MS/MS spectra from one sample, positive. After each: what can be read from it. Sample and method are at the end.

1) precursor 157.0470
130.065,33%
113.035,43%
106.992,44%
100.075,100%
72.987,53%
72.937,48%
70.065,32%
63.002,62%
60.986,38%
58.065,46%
Low-mass fragments fit 113.035 C4H5N2O2+. Formula: undetermined. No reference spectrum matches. RT 3.6 min.

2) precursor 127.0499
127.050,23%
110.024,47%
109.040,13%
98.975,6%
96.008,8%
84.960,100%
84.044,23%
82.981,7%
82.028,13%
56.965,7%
Ion C5H7N2O2+, likely [M+H]+ of C5H6N2O2; structure open. RT 4.1 min.

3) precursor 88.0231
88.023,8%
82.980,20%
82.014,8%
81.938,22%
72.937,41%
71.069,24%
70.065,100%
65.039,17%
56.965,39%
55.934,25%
Formula: undetermined. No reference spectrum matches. RT 4.1 min.

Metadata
Species: Pseudomonas fluorescens
MS platform: maXis
Preparation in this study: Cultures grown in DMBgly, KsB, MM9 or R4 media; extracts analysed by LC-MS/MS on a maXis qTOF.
Strain: Pf0-1 LK194 Gac+
Medium: DMBgly
Project: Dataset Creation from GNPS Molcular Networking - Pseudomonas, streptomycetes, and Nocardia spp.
